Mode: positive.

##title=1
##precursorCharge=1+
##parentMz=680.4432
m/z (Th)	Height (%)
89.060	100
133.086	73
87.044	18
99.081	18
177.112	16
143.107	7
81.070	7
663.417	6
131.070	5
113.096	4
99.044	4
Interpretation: Tentatively OCCOCCOCCOCCOCCOCCOCCCCOCCOCCOCCOCCOCCOCCOCCO or a related isomer (C30H62O15, [M+NH4]+). Estimated probability 0.52. It comes off at 5.8 min.
Ranked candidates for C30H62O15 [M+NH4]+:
- CCOCCOCCOCCOCCOCCOCCOCCOCCOCCOCCOCCOCCOCCOCCO, p=30%
- OCCOCCOCCOCCOCCOCCOCCCCOCCOCCOCCOCCOCCOCCOCCO, p=17%
- something else, p=53%
Peak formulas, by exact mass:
- m/z 663.417 C30H63O15+ loss of NH3
- m/z 177.112 C8H17O4+
- m/z 143.107 C8H15O2+
- m/z 133.086 C6H13O3+
- m/z 131.070 C6H11O3+
- m/z 113.096 C7H13O+
- m/z 99.081 C6H11O+
- m/z 99.044 C5H7O2+
- m/z 89.060 C4H9O2+
- m/z 87.044 C4H7O2+
- m/z 81.070 C6H9+

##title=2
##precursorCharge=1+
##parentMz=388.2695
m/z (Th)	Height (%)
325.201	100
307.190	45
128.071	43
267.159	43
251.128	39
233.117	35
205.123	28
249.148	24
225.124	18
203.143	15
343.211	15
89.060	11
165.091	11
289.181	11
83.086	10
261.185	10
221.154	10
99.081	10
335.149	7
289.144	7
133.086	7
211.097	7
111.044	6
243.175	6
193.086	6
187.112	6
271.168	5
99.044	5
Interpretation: Best ion formula, uncertain: C20H38NO6+. Estimated probability 0.52. It comes off at 5.8 min.
Peak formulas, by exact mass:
- m/z 343.211 C18H31O6+ loss of C2H7N
- m/z 325.201 C18H29O5+ loss of C2H9NO
- m/z 307.190 C18H27O4+ loss of C2H11NO2
- m/z 289.181 C18H25O3+ loss of C2H13NO3
- m/z 261.185 C17H25O2+ loss of C3H13NO4
- m/z 243.175 C17H23O+ loss of C3H15NO5
- m/z 211.097 C11H15O4+ loss of C9H23NO2
- m/z 205.123 C13H17O2+ loss of C7H21NO4
- m/z 203.143 C14H19O+ loss of C6H19NO5
- m/z 193.086 C11H13O3+ loss of C9H25NO3
- m/z 187.112 C13H15O+
- m/z 165.091 C10H13O2+
- m/z 133.086 C6H13O3+
- m/z 111.044 C6H7O2+
- m/z 99.081 C6H11O+
- m/z 99.044 C5H7O2+
- m/z 89.060 C4H9O2+
- m/z 83.086 C6H11+

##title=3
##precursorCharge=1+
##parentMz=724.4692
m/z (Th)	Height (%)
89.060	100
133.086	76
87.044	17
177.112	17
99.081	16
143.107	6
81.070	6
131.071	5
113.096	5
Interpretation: Best ion formula, uncertain: C32H70NO16+. Estimated probability 0.59. It comes off at 5.9 min.
Ranked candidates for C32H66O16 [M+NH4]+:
- OCCOCCOCCOCCOCCOCCOCCOCCCCOCCOCCOCCOCCOCCOCCOCCO (in silico), p=11%
- CCOCCOCCOCCOCCOCCOCCOCCOCCOCCOCCOCCOCCOCCOCCOCCO, p=4%
- something else, p=85%
Peak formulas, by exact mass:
- m/z 177.112 C8H17O4+
- m/z 143.107 C8H15O2+
- m/z 133.086 C6H13O3+
- m/z 131.071 C6H11O3+
- m/z 113.096 C7H13O+
- m/z 99.081 C6H11O+
- m/z 89.060 C4H9O2+
- m/z 87.044 C4H7O2+
- m/z 81.070 C6H9+

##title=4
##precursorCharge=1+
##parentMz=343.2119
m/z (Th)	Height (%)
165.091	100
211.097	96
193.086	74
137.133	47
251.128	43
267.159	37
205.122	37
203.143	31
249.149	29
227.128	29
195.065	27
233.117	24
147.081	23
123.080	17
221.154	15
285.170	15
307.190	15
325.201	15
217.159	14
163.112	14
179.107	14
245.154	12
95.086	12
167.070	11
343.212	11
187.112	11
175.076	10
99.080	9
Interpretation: Ion C18H31O6+, likely [M+H]+ of C18H30O6; structure open. Estimated probability 0.80. It comes off at 5.9 min.
Peak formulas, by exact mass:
- m/z 343.212 C18H31O6+ precursor
- m/z 325.201 C18H29O5+ loss of H2O
- m/z 307.190 C18H27O4+ loss of 2 H2O
- m/z 285.170 C15H25O5+ loss of C3H6O
- m/z 267.159 C15H23O4+ loss of C3H8O2
- m/z 249.149 C15H21O3+ loss of C3H10O3
- m/z 245.154 C16H21O2+ loss of C2H10O4
- m/z 227.128 C12H19O4+ loss of C6H12O2
- m/z 221.154 C14H21O2+ loss of C4H10O4
- m/z 217.159 C15H21O+ loss of C3H10O5
- m/z 211.097 C11H15O4+ loss of C7H16O2
- m/z 187.112 C13H15O+ loss of C5H16O5
- m/z 179.107 C11H15O2+ loss of C7H16O4
- m/z 175.076 C11H11O2+ loss of C7H20O4
- m/z 167.070 C9H11O3+ loss of C9H20O3
- m/z 165.091 C10H13O2+ loss of C8H18O4
- m/z 163.112 C11H15O+ loss of C7H16O5
- m/z 147.081 C10H11O+ loss of C8H20O5
- m/z 137.133 C10H17+
- m/z 123.080 C8H11O+
- m/z 99.080 C6H11O+
- m/z 95.086 C7H11+

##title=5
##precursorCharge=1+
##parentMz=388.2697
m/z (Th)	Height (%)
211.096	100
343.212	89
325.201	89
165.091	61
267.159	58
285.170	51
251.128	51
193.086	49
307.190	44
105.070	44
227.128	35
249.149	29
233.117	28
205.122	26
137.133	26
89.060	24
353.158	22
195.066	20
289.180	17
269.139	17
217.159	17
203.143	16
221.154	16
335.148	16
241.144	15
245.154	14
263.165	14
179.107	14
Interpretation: Ion C20H38NO6+, likely [M+NH4]+ of C20H34O6; structure open. Estimated probability 0.86. It comes off at 5.9 min.
Peak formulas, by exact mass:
- m/z 343.212 C18H31O6+ loss of C2H7N
- m/z 325.201 C18H29O5+ loss of C2H9NO
- m/z 307.190 C18H27O4+ loss of C2H11NO2
- m/z 289.180 C18H25O3+ loss of C2H13NO3
- m/z 285.170 C15H25O5+ loss of C5H13NO
- m/z 241.144 C13H21O4+ loss of C7H17NO2
- m/z 227.128 C12H19O4+ loss of C8H19NO2
- m/z 211.096 C11H15O4+ loss of C9H23NO2
- m/z 205.122 C13H17O2+ loss of C7H21NO4
- m/z 203.143 C14H19O+ loss of C6H19NO5
- m/z 195.066 C10H11O4+ loss of C10H27NO2
- m/z 193.086 C11H13O3+ loss of C9H25NO3
- m/z 179.107 C11H15O2+
- m/z 165.091 C10H13O2+
- m/z 137.133 C10H17+
- m/z 105.070 C8H9+
- m/z 89.060 C4H9O2+

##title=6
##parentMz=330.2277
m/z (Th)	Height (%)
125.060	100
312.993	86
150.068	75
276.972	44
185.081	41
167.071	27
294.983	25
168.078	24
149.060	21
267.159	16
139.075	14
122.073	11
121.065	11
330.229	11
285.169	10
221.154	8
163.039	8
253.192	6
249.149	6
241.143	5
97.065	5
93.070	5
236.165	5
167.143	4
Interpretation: Ion C17H32NO5+, likely [M+NH4]+ of C17H28O5; structure open. A better scan would help confirm this. Estimated probability 0.88. It comes off at 6.0 min.
Peak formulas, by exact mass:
- m/z 330.229 C17H32NO5+ precursor
- m/z 285.169 C15H25O5+ loss of C2H7N
- m/z 267.159 C15H23O4+ loss of C2H9NO
- m/z 249.149 C15H21O3+ loss of C2H11NO2
- m/z 241.143 C13H21O4+ loss of C4H11NO
- m/z 236.165 C14H22NO2+ loss of C3H10O3
- m/z 221.154 C14H21O2+ loss of C3H11NO3
- m/z 185.081 C9H13O4+ loss of C8H19NO
- m/z 168.078 C9H12O3+•
- m/z 167.143 C11H19O+ loss of C6H13NO4
- m/z 167.071 C9H11O3+ loss of C8H21NO2
- m/z 163.039 C9H7O3+ loss of C8H25NO2
- m/z 150.068 C9H10O2+•
- m/z 149.060 C9H9O2+ loss of C8H23NO3
- m/z 139.075 C8H11O2+ loss of C9H21NO3
- m/z 125.060 C7H9O2+
- m/z 122.073 C8H10O+•
- m/z 121.065 C8H9O+
- m/z 97.065 C6H9O+
- m/z 93.070 C7H9+

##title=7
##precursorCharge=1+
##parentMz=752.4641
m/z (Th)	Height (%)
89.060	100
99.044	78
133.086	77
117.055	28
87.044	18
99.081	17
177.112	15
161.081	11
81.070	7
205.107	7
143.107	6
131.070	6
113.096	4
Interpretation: Ion C33H70NO17+, likely [M+NH4]+ of C33H66O17; structure open. Estimated probability 0.88. It comes off at 6.1 min.
Peak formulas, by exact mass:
- m/z 205.107 C9H17O5+
- m/z 177.112 C8H17O4+
- m/z 161.081 C7H13O4+
- m/z 143.107 C8H15O2+
- m/z 133.086 C6H13O3+
- m/z 131.070 C6H11O3+
- m/z 117.055 C5H9O3+
- m/z 113.096 C7H13O+
- m/z 99.081 C6H11O+
- m/z 99.044 C5H7O2+
- m/z 89.060 C4H9O2+
- m/z 87.044 C4H7O2+
- m/z 81.070 C6H9+

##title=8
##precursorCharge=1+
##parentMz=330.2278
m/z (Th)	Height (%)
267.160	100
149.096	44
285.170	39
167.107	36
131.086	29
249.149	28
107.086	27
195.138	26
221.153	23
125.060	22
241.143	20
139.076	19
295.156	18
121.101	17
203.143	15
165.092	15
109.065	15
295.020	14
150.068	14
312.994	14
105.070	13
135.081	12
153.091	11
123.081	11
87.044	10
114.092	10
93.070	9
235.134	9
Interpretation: Ion C17H32NO5+, likely [M+NH4]+ of C17H28O5; structure open. Estimated probability 0.73. It comes off at 6.1 min.
Peak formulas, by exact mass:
- m/z 285.170 C15H25O5+ loss of C2H7N
- m/z 267.160 C15H23O4+ loss of C2H9NO
- m/z 249.149 C15H21O3+ loss of C2H11NO2
- m/z 241.143 C13H21O4+ loss of C4H11NO
- m/z 221.153 C14H21O2+ loss of C3H11NO3
- m/z 203.143 C14H19O+ loss of C3H13NO4
- m/z 195.138 C12H19O2+ loss of C5H13NO3
- m/z 167.107 C10H15O2+ loss of C7H17NO3
- m/z 165.092 C10H13O2+ loss of C7H19NO3
- m/z 153.091 C9H13O2+ loss of C8H19NO3
- m/z 150.068 C9H10O2+•
- m/z 149.096 C10H13O+ loss of C7H19NO4
- m/z 139.076 C8H11O2+ loss of C9H21NO3
- m/z 135.081 C9H11O+ loss of C8H21NO4
- m/z 131.086 C10H11+ loss of C7H21NO5
- m/z 125.060 C7H9O2+
- m/z 123.081 C8H11O+
- m/z 121.101 C9H13+
- m/z 109.065 C7H9O+
- m/z 107.086 C8H11+
- m/z 105.070 C8H9+
- m/z 93.070 C7H9+
- m/z 87.044 C4H7O2+

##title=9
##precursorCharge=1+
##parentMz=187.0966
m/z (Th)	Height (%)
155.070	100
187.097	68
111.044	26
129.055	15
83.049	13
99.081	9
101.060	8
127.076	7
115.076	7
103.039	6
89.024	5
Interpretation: Ion C9H15O4+, likely [M+H]+ of C9H14O4; structure open. Estimated probability 0.75. It comes off at 6.6 min.
Peak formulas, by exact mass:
- m/z 187.097 C9H15O4+ precursor
- m/z 155.070 C8H11O3+ loss of CH4O
- m/z 129.055 C6H9O3+ loss of C3H6O
- m/z 127.076 C7H11O2+ loss of C2H4O2
- m/z 115.076 C6H11O2+ loss of C3H4O2
- m/z 111.044 C6H7O2+ loss of C3H8O2
- m/z 103.039 C4H7O3+ loss of C5H8O
- m/z 101.060 C5H9O2+ loss of C4H6O2
- m/z 99.081 C6H11O+ loss of C3H4O3
- m/z 89.024 C3H5O3+ loss of C6H10O
- m/z 83.049 C5H7O+ loss of C4H8O3

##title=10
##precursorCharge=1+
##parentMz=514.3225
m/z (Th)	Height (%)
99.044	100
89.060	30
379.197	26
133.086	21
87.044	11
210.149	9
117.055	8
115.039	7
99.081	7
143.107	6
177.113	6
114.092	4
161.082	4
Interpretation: Ion C23H48NO11+, likely [M+NH4]+ of C23H44O11; structure open. Estimated probability 0.90. It comes off at 6.8 min.
Peak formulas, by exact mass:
- m/z 210.149 C12H20NO2+
- m/z 177.113 C8H17O4+
- m/z 161.082 C7H13O4+
- m/z 143.107 C8H15O2+
- m/z 133.086 C6H13O3+
- m/z 117.055 C5H9O3+
- m/z 115.039 C5H7O3+
- m/z 99.081 C6H11O+
- m/z 99.044 C5H7O2+
- m/z 89.060 C4H9O2+
- m/z 87.044 C4H7O2+

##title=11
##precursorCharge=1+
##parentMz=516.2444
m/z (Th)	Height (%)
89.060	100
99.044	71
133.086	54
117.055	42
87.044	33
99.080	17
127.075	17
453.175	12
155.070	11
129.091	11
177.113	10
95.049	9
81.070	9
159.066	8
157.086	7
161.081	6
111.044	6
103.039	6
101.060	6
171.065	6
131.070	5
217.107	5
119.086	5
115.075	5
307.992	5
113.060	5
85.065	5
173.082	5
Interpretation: Ion C24H38NO11+, likely [M+NH4]+ of C24H34O11; structure open. Estimated probability 0.83. It comes off at 6.9 min.
Peak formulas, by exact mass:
- m/z 453.175 C22H29O10+ loss of C2H9NO
- m/z 217.107 C10H17O5+
- m/z 177.113 C8H17O4+
- m/z 173.082 C8H13O4+
- m/z 171.065 C8H11O4+
- m/z 161.081 C7H13O4+
- m/z 159.066 C7H11O4+
- m/z 157.086 C8H13O3+
- m/z 155.070 C8H11O3+
- m/z 133.086 C6H13O3+
- m/z 131.070 C6H11O3+
- m/z 129.091 C7H13O2+
- m/z 127.075 C7H11O2+
- m/z 119.086 C9H11+
- m/z 117.055 C5H9O3+
- m/z 115.075 C6H11O2+
- m/z 113.060 C6H9O2+
- m/z 111.044 C6H7O2+
- m/z 103.039 C4H7O3+
- m/z 101.060 C5H9O2+
- m/z 99.080 C6H11O+
- m/z 99.044 C5H7O2+
- m/z 95.049 C6H7O+
- m/z 89.060 C4H9O2+
- m/z 87.044 C4H7O2+
- m/z 85.065 C5H9O+
- m/z 81.070 C6H9+

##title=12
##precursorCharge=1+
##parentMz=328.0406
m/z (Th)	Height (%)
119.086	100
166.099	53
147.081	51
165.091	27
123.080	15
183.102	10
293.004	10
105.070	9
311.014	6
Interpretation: By mass alone: 123.080 C8H11O+, 119.086 C9H11+, 105.070 C8H9+. Candidate ion formulas, none certain: C14H15ClNO4S+ (score 0.44, explains 100%). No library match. It comes off at 7.1 min.

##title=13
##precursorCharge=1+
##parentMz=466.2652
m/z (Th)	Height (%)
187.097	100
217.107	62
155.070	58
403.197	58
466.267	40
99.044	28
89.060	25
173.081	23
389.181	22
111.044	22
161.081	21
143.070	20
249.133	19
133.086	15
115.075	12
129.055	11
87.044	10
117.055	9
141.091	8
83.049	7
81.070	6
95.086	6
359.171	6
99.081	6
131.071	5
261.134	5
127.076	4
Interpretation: Best ion formula, uncertain: C21H40NO10+. Estimated probability 0.65. It comes off at 7.1 min.
Peak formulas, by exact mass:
- m/z 466.267 C21H40NO10+ precursor
- m/z 403.197 C19H31O9+ loss of C2H9NO
- m/z 389.181 C18H29O9+ loss of C3H11NO
- m/z 261.134 C12H21O6+
- m/z 249.133 C11H21O6+
- m/z 217.107 C10H17O5+
- m/z 187.097 C9H15O4+
- m/z 173.081 C8H13O4+
- m/z 161.081 C7H13O4+
- m/z 155.070 C8H11O3+
- m/z 143.070 C7H11O3+
- m/z 141.091 C8H13O2+
- m/z 133.086 C6H13O3+
- m/z 131.071 C6H11O3+
- m/z 129.055 C6H9O3+
- m/z 127.076 C7H11O2+
- m/z 117.055 C5H9O3+
- m/z 115.075 C6H11O2+
- m/z 111.044 C6H7O2+
- m/z 99.081 C6H11O+
- m/z 99.044 C5H7O2+
- m/z 95.086 C7H11+
- m/z 89.060 C4H9O2+
- m/z 87.044 C4H7O2+
- m/z 83.049 C5H7O+
- m/z 81.070 C6H9+

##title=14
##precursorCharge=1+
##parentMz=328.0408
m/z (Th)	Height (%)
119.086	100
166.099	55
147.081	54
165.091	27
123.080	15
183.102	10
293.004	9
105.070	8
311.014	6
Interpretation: By mass alone: 123.080 C8H11O+, 119.086 C9H11+, 105.070 C8H9+. Candidate ion formulas, none certain: C14H15ClNO4S+ (score 0.44, explains 100%). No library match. It comes off at 7.2 min.

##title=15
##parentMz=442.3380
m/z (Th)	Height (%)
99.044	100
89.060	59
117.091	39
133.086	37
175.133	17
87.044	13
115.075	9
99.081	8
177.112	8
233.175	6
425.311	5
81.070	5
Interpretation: Tentatively PPG (7), CC(O)COC(C)COC(C)COC(C)COC(C)COC(C)COC(C)CO or a related isomer (C21H44O8, [M+NH4]+). Estimated probability 0.55. It comes off at 7.2 min.
Peak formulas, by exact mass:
- m/z 425.311 C21H45O8+ loss of NH3
- m/z 233.175 C12H25O4+
- m/z 177.112 C8H17O4+
- m/z 175.133 C9H19O3+
- m/z 133.086 C6H13O3+
- m/z 117.091 C6H13O2+
- m/z 115.075 C6H11O2+
- m/z 99.081 C6H11O+
- m/z 99.044 C5H7O2+
- m/z 89.060 C4H9O2+
- m/z 87.044 C4H7O2+
- m/z 81.070 C6H9+

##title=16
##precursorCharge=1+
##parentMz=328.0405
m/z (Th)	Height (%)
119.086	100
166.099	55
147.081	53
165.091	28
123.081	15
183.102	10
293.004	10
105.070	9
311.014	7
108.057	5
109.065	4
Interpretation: By mass alone: 123.081 C8H11O+, 119.086 C9H11+, 105.070 C8H9+. Candidate ion formulas, none certain: C14H15ClNO4S+ (score 0.43, explains 100%). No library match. It comes off at 7.3 min.

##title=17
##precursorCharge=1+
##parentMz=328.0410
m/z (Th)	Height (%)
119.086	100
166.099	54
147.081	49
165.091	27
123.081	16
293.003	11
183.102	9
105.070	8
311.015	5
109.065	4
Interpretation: Mass differences fit H2O + NH3 to 293.003. By mass alone: 123.081 C8H11O+, 119.086 C9H11+, 105.070 C8H9+. Candidate ion formulas, none certain: C14H15ClNO4S+ (score 0.41, explains 97%). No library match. It comes off at 7.4 min.

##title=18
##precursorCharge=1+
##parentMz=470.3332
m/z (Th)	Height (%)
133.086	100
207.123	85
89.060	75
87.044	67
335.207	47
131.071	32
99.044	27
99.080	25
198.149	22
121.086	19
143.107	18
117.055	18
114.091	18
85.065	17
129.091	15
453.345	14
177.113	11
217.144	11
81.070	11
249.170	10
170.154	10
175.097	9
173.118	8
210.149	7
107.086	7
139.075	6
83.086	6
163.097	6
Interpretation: By mass alone: 173.118 C9H17O3+, 170.154 C10H20NO+, 163.097 C7H15O4+, 143.107 C8H15O2+, 133.086 C6H13O3+, 131.071 C6H11O3+, 129.091 C7H13O2+, 121.086 C5H13O3+, 117.055 C5H9O3+, 114.091 C6H12NO+, 107.086 C8H11+, 99.080 C6H11O+, 99.044 C5H7O2+, 89.060 C4H9O2+, 87.044 C4H7O2+, 85.065 C5H9O+, 83.086 C6H11+, 81.070 C6H9+. Often a marker: 133.086 (polyethylene glycol unit), 89.060 (polyethylene glycol unit); isomers are possible. Candidate ion formulas, none certain: C22H48NO9+ (score 0.44, explains 90%). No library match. It comes off at 7.4 min.

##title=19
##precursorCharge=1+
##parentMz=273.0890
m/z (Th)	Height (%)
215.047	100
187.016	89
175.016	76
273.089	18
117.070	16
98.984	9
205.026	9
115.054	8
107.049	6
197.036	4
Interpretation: Best ion formula, uncertain: C12H18O5P+. Estimated probability 0.78. It comes off at 7.4 min.
Peak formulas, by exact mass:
- m/z 273.089 C12H18O5P+ precursor
- m/z 215.047 C9H12O4P+ loss of C3H6O
- m/z 205.026 C7H10O5P+ loss of C5H8
- m/z 197.036 C9H10O3P+ loss of C3H8O2
- m/z 187.016 C7H8O4P+ loss of C5H10O
- m/z 175.016 C6H8O4P+ loss of C6H10O
- m/z 117.070 C9H9+ loss of C3H9O5P
- m/z 115.054 C9H7+ loss of C3H11O5P
- m/z 107.049 C7H7O+ loss of C5H11O4P
- m/z 98.984 H4O4P+ loss of C12H14O

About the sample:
Source given for the study: environmental samples
Instrument: Q Exactive
Study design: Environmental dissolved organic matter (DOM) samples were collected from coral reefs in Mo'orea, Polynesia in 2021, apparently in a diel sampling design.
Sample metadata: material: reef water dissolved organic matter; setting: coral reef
Project: Moorea2021 Diel PearlJam Recharge
Tags: Coral reefs, DOM
MassIVE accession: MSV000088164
